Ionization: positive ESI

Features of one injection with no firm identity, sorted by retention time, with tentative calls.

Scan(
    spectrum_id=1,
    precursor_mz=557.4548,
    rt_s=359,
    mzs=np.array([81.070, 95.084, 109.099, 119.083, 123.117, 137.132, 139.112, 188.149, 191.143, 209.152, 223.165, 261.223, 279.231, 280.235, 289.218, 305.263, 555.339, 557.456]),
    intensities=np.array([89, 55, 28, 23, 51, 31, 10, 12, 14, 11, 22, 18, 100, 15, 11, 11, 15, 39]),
    ann=["C6H9+", "", "", "", "C9H15+", "C10H17+", "C9H15O+", "", "C13H19O+", "", "", "C18H29O+", "C18H31O2+", "", "", "", "", "precursor"]
)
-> Tentative composition C36H61O4+. Estimated probability 0.54.

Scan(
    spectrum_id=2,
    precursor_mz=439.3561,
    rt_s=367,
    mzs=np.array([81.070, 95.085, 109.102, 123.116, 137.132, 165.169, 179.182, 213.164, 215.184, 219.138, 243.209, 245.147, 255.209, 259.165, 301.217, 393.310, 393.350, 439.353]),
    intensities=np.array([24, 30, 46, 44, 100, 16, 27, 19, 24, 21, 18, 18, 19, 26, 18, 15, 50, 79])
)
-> Candidate ion formulas, none certain: C30H47O2+ (55% of fragment height); C25H47N2O4+ (59% of fragment height). If C30H47O2+: peaks explained: 393.350 C29H45+, 301.217 C20H29O2+, 243.209 C18H27+, 219.138 C14H19O2+, 213.164 C16H21+, 137.132 C10H17+, 109.102 C8H13+, 95.085 C7H11+, 81.070 C6H9+. Mass differences fit CH2O2 to 393.350.

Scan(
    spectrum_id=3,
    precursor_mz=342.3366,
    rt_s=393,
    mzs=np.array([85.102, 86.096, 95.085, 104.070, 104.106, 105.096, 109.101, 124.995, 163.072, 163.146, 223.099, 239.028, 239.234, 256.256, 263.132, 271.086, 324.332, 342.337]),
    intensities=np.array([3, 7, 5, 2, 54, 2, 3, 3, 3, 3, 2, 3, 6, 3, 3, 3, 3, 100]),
    ann=["C6H13+", "C5H12N+", "C7H11+", "C4H10NO2+", "C5H14NO+", "", "C8H13+", "", "", "", "", "", "", "", "", "", "", "precursor"]
)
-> C21H44NO2+; most likely C21H43NO2 as [M+H]+. No structure assigned. Class: Fatty Acyls. Estimated probability 0.81.
Possible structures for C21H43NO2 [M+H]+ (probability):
N-[(2R)-1-hydroxy-3-methylbutan-2-yl]hexadecanamide, CCCCCCCCCCCCCCCC(=O)NC(CO)C(C)C: 34%
none of these: 66%

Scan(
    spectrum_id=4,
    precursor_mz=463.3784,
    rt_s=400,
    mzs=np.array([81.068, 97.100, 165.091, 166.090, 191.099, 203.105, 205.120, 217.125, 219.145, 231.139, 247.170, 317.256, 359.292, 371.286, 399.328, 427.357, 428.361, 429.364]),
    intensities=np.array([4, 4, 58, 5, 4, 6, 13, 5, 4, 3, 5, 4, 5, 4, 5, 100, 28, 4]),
    ann=["", "C7H13+", "C10H13O2+", "", "", "C13H15O2+", "", "", "", "", "C16H23O2+", "", "C24H39O2+ loss of C5H12O2", "", "C27H43O2+ loss of C2H8O2", "C29H47O2+ loss of 2 H2O", "", ""]
)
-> [M+H]+ of C29H50O4; a weak lead is Cc1c(C)c2c(c(C)c1O)CCC(C)(CCCC(C)CCCC(C)(O)CCCC(C)(C)O)O2 or something close to it. Class: Prenol lipids. Estimated probability 0.51.
Possible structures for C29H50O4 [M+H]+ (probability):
Cc1c(C)c2c(c(C)c1O)CCC(C)(CCCC(C)CCCC(C)(O)CCCC(C)(C)O)O2: 37%
CC1=C(C)C(=O)C(CCC(C)(O)CCCC(C)CCCC(C)CCCC(C)(C)O)=C(C)C1=O: 10%
Cc1c(C)c2c(c(C)c1O)CCC(C)(CCCC(C)CC(O)CC(C)CCCC(C)(C)O)O2: 9%
Cc1c(C)c2c(c(C)c1O)CC(O)C(C)(CCCC(C)CCCC(C)CCCC(C)CO)O2 (in silico): 4%
none of these: 40%

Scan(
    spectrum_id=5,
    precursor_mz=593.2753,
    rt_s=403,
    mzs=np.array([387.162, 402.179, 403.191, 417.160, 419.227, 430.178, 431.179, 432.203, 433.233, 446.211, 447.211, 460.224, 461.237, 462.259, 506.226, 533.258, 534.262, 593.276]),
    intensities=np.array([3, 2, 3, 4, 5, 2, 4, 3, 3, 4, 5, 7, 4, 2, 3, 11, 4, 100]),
    ann=["C26H19N4+", "C24H24N3O3+ loss of C11H13NO2", "", "C28H21N2O2+ loss of C7H16N2O3", "", "", "", "C26H28N2O4+•", "C26H31N3O3+•", "C31H28NO2+ loss of C4H9N3O3", "", "", "C32H31NO2+•", "", "", "", "", "precursor"]
)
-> Tentative composition C35H37N4O5+. This scan alone may not settle the call. Estimated probability 0.75.

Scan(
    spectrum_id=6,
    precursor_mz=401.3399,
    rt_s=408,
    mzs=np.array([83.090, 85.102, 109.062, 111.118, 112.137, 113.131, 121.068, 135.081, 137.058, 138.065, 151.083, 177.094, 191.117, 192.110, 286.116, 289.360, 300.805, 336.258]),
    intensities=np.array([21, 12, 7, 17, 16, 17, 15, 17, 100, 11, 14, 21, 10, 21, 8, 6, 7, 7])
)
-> Ion formula C27H45O2+; adduct and structure open. This scan alone may not settle the call. Some main peaks are unassigned, so the spectrum may be mixed.

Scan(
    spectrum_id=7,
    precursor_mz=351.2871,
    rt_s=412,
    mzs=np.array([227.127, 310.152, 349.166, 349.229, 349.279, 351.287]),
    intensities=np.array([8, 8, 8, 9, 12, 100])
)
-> Ion formula C20H40NaO3+; adduct and structure open. This ion alone may not settle the call.

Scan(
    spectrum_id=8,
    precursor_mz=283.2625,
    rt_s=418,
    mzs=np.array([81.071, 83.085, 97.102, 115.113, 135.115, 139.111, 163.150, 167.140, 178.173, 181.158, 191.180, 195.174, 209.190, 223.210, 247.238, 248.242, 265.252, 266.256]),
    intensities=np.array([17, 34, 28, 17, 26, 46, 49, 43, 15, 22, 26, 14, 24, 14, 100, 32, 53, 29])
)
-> Ion formula C18H35O2+; adduct and structure open.

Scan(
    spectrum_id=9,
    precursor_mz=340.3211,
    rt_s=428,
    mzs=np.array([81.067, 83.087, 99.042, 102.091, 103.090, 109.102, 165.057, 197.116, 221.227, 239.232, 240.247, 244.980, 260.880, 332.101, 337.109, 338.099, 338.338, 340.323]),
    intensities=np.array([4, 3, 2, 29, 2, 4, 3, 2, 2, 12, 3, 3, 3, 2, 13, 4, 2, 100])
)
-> C21H42NO2+; most likely C21H41NO2 as [M+H]+. No structure assigned.

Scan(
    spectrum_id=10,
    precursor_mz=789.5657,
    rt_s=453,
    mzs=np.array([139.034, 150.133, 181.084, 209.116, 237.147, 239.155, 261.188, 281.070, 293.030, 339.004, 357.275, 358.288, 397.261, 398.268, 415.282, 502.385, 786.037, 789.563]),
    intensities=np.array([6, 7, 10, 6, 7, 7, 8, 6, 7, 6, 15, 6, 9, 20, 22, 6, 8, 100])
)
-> Tentative composition C48H78NaO7+. This scan alone may not settle the call.
